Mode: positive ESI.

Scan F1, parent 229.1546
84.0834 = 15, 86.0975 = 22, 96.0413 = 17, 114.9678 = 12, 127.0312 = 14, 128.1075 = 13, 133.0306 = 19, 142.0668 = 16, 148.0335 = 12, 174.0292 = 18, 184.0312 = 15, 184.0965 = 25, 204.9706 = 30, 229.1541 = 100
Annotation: Tentative composition C11H21N2O3+. This scan alone may not settle the call. RT = 1.3 min

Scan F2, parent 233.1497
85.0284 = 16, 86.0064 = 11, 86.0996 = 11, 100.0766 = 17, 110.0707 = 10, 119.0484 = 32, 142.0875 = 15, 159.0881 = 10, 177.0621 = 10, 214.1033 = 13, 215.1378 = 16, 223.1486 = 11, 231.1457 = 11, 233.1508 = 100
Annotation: Tentative composition C10H21N2O4+. RT = 1.4 min

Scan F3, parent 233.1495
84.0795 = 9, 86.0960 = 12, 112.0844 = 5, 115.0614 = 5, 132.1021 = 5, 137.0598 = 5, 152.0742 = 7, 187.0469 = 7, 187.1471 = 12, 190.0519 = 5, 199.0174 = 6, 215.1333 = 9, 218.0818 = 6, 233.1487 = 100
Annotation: Tentative composition C10H21N2O4+. RT = 1.4 min

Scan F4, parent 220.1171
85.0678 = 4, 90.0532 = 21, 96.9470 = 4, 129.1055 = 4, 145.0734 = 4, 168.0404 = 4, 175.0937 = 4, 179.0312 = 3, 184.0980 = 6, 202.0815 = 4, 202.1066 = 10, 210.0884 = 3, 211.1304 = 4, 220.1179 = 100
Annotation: Tentative composition C9H18NO5+. RT = 1.4 min

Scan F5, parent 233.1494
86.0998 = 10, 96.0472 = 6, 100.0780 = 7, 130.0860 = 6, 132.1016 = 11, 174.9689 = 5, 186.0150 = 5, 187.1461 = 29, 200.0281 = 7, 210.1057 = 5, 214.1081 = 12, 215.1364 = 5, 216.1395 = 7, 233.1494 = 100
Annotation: Tentative composition C10H21N2O4+. RT = 1.4 min

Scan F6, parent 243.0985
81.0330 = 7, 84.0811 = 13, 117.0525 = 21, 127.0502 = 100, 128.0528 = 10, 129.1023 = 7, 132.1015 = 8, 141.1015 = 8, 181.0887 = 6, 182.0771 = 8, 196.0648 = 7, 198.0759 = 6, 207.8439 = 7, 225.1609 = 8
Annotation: Likely formula C10H14N2O5 ([M+H]+, ion C10H15N2O5+). Class: Pyrimidine nucleosides. This scan alone may not settle the call. RT = 1.4 min.
Possible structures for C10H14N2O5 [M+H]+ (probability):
Thymidine, Cc1cn(C2CC(O)C(CO)O2)c(=O)[nH]c1=O 0.29
Cc1cn(C2OCC(O)C2CO)c(=O)nc1O 0.03
none of these 0.68
Assigned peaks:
m/z 198.0759 C9H12NO4+
m/z 141.1015 C7H13N2O+
m/z 129.1023 C6H13N2O+
m/z 127.0502 C5H7N2O2+
m/z 84.0811 C5H10N+
m/z 81.0330 C5H5O+

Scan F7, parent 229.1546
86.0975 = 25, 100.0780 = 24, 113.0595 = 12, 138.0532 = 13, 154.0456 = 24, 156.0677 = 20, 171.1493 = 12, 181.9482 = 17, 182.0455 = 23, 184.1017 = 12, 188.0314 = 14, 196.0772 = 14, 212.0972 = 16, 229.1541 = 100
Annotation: The ion is C11H21N2O3+. This scan alone may not settle the call. RT = 1.4 min

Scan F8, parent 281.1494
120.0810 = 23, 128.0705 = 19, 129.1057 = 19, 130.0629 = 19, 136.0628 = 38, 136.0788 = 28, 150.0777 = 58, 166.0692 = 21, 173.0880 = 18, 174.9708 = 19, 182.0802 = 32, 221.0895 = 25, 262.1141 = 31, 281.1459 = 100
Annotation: Low-mass fragments fit 128.0705 C6H10NO2+, 120.0810 C8H10N+. Often a marker: 120.0810 (phenylalanine immonium); isomers are possible. RT = 1.4 min

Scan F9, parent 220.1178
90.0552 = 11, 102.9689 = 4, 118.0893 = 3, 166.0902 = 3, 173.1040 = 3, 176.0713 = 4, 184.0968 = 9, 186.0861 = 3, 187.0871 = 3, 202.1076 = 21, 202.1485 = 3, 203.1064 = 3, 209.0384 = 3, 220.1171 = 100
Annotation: The ion is C9H18NO5+. RT = 1.4 min

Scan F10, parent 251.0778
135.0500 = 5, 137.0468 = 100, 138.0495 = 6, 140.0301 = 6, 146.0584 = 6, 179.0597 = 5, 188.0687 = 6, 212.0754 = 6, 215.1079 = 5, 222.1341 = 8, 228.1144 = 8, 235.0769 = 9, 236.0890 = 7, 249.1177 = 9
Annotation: Tentative composition C10H11N4O4+. This scan alone may not settle the call. RT = 1.4 min

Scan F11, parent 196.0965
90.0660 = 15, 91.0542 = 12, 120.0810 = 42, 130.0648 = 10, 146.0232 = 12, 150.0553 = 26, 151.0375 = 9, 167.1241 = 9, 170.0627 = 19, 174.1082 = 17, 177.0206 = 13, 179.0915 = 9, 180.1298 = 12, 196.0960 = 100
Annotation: Likely formula C10H13NO3 ([M+H]+, ion C10H14NO3+). RT = 1.4 min

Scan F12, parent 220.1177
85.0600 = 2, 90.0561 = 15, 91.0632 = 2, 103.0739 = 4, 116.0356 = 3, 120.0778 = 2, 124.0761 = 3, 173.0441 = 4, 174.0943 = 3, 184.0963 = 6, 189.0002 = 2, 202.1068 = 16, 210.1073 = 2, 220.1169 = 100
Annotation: [M+H]+ of C9H17NO5; best candidate, uncertain: pantothenic acid, CC(C)(CO)C(O)C(=O)NCCC(=O)O. RT = 1.5 min

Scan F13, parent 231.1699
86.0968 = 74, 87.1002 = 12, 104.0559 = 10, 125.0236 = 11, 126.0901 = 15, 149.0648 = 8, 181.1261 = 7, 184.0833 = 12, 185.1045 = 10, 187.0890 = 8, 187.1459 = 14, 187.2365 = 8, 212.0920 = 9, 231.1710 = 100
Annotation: Likely formula C11H22N2O3 ([M+H]+, ion C11H23N2O3+). RT = 1.5 min

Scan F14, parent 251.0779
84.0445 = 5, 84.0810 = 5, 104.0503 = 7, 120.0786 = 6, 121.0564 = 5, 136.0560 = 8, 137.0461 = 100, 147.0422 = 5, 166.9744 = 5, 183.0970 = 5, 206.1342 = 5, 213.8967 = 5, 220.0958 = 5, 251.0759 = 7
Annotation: Tentative composition C10H11N4O4+. This scan alone may not settle the call. RT = 1.5 min.
Assigned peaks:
m/z 251.0759 C10H11N4O4+ precursor
m/z 137.0461 C5H5N4O+
m/z 104.0503 C7H6N+
m/z 84.0445 C4H6NO+

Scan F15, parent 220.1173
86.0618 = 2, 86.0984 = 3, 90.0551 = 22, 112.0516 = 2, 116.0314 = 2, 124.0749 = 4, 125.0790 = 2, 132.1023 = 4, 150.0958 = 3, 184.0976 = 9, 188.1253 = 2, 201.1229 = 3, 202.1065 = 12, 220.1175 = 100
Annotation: [M+H]+ of C9H17NO5; best candidate, uncertain: pantothenic acid, CC(C)(CO)C(O)C(=O)NCCC(=O)O. RT = 1.5 min.
Possible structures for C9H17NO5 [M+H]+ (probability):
pantothenic acid, CC(C)(CO)C(O)C(=O)NCCC(=O)O 0.57
none of these 0.43
Assigned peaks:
m/z 220.1175 C9H18NO5+ precursor
m/z 202.1065 C9H16NO4+
m/z 184.0976 C9H14NO3+
m/z 132.1023 C6H14NO2+
m/z 124.0749 C7H10NO+
m/z 90.0551 C3H8NO2+

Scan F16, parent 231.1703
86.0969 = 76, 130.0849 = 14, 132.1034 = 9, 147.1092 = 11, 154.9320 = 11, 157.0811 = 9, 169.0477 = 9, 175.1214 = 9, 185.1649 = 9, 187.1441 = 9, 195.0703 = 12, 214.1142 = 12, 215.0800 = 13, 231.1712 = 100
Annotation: Likely formula C11H22N2O3 ([M+H]+, ion C11H23N2O3+). RT = 1.5 min

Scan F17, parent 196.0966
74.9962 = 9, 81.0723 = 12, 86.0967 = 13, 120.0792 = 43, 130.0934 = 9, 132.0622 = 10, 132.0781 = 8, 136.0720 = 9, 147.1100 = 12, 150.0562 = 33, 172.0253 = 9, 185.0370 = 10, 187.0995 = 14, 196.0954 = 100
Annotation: Tentative composition C10H14NO3+. RT = 1.5 min

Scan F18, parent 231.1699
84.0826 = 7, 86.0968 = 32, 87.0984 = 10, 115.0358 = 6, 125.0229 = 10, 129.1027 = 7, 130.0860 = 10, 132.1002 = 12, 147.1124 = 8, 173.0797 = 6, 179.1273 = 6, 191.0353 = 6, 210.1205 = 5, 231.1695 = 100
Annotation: Likely formula C11H22N2O3 ([M+H]+, ion C11H23N2O3+). RT = 1.5 min

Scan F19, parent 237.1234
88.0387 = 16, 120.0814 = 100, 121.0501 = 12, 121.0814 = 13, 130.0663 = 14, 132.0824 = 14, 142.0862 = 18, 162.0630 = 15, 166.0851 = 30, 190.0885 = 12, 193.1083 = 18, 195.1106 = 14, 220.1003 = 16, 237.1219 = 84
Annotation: Formula candidates: C12H17N2O3+, score 0.85. Top candidate: [M+H]+ of C12H16N2O3. Under C12H17N2O3+: assigned ions: 142.0862 C7H12NO2+, 120.0814 C8H10N+, 88.0387 C3H6NO2+. RT = 1.5 min

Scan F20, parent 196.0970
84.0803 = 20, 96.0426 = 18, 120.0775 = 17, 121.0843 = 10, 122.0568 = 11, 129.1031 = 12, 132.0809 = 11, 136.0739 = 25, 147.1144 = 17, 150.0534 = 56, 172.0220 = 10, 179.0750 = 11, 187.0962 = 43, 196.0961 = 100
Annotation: Likely formula C10H13NO3 ([M+H]+, ion C10H14NO3+). Some main peaks are unassigned, so the spectrum may be mixed. RT = 1.5 min

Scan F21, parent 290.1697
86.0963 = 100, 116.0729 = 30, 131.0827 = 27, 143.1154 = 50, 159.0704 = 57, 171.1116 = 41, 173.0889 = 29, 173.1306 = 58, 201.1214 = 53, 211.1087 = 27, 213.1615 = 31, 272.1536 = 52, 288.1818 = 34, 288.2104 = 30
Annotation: Low-mass fragments fit 86.0963 C5H12N+. RT = 1.5 min

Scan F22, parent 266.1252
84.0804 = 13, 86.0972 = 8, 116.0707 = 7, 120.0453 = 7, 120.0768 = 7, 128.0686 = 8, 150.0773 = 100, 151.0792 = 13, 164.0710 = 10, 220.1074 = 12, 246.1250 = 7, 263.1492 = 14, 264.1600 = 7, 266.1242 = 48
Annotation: Likely formula C11H15N5O3 ([M+H]+, ion C11H16N5O3+). This scan alone may not settle the call. RT = 1.5 min.
Assigned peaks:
m/z 266.1242 C11H16N5O3+ precursor
m/z 164.0710 C9H10NO2+
m/z 150.0773 C6H8N5+
m/z 120.0768 C3H10N3O2+
m/z 120.0453 C7H6NO+
m/z 116.0707 C5H10NO2+
m/z 86.0972 C5H12N+
m/z 84.0804 C5H10N+

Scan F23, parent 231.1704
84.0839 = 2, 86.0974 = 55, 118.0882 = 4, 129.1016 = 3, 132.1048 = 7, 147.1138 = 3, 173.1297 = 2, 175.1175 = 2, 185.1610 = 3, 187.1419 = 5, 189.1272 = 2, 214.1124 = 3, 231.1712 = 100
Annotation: Likely formula C11H22N2O3 ([M+H]+, ion C11H23N2O3+). Class: Carboxylic acids and derivatives. This scan alone may not settle the call. RT = 1.5 min.
Possible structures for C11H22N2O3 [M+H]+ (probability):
CCCCNCC(=O)NC(C(=O)O)C(C)C 0.30
Leucylvaline, CC(C)CC(N)C(=O)NC(C(=O)O)C(C)C 0.11
H-Ile-Val-OH, CCC(C)C(N)C(=O)NC(C(=O)O)C(C)C 0.06
Valylleucine, CC(C)CC(NC(=O)C(N)C(C)C)C(=O)O 0.04
none of these 0.49
Assigned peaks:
m/z 231.1712 C11H23N2O3+ precursor
m/z 147.1138 C6H15N2O2+
m/z 129.1016 C6H13N2O+
m/z 86.0974 C5H12N+

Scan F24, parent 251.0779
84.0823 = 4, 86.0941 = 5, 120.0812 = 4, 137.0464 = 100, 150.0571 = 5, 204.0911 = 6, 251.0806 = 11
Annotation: Tentative composition C10H11N4O4+. This scan alone may not settle the call. RT = 1.5 min.
Assigned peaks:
m/z 137.0464 C5H5N4O+
m/z 120.0812 C8H10N+

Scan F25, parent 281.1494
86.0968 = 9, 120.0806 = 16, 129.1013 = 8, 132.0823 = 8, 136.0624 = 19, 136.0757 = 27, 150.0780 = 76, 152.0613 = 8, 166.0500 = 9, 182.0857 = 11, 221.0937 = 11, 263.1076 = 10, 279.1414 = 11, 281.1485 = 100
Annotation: [M+H]+ of C14H20N2O4; a weak lead is Tyrosyl-Valine, CC(C)C(NC(=O)C(N)Cc1ccc(O)cc1)C(=O)O or something close to it. Class: Carboxylic acids and derivatives. This scan alone may not settle the call. RT = 1.5 min.
Possible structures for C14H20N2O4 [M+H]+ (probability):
Tyrosyl-Valine, CC(C)C(NC(=O)C(N)Cc1ccc(O)cc1)C(=O)O 0.19
CCCC(NC(=O)C(N)Cc1ccc(O)cc1)C(=O)O (in silico) 0.04
none of these 0.77
Assigned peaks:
m/z 281.1485 C14H21N2O4+ precursor
m/z 166.0500 C8H8NO3+
m/z 152.0613 C12H8+•
m/z 150.0780 C8H10N2O+•
m/z 136.0757 C8H10NO+
m/z 136.0624 C7H8N2O+•
m/z 129.1013 C6H13N2O+
m/z 120.0806 C8H10N+
m/z 86.0968 C5H12N+

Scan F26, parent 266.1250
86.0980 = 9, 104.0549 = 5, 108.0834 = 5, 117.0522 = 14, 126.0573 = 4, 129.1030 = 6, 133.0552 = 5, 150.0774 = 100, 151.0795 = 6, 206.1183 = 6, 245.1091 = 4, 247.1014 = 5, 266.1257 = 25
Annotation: Likely formula C11H15N5O3 ([M+H]+, ion C11H16N5O3+). This scan alone may not settle the call. RT = 1.5 min.
Assigned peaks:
m/z 266.1257 C11H16N5O3+ precursor
m/z 150.0774 C6H8N5+
m/z 129.1030 C6H13N2O+

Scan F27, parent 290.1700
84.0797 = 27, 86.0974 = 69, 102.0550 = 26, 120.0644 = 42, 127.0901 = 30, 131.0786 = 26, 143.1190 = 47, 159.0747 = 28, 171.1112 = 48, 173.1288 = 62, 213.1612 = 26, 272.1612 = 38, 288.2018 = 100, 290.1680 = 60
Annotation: Low-mass fragments fit 102.0550 C4H8NO2+. RT = 1.5 min

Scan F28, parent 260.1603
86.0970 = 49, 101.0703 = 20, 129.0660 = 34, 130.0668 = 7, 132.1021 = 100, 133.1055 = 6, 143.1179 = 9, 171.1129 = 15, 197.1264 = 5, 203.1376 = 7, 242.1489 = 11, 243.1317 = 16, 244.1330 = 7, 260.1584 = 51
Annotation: Formula candidates: C11H22N3O4+, score 0.96. Top candidate: [M+H]+ of C11H21N3O4. Under C11H22N3O4+: fragment formulas: 242.1489 C11H20N3O3+, 171.1129 C8H15N2O2+, 143.1179 C7H15N2O+, 132.1021 C6H14NO2+, 129.0660 C5H9N2O2+, 101.0703 C4H9N2O+, 86.0970 C5H12N+. Losses from the precursor: H2O to 242.1489. RT = 1.5 min

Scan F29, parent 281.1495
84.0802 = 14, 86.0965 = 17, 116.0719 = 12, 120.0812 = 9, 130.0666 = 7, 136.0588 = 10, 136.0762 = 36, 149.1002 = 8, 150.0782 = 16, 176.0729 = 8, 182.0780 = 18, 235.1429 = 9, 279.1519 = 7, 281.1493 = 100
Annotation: Tentative composition C14H21N2O4+. RT = 1.5 min

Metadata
Instrument: maXis
Study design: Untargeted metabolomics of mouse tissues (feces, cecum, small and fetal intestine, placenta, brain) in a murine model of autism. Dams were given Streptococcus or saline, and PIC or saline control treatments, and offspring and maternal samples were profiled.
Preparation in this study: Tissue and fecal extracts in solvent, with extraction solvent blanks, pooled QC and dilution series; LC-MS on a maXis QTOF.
Sample metadata: run type: pooled QC
Data set: CalTech murine model autism study
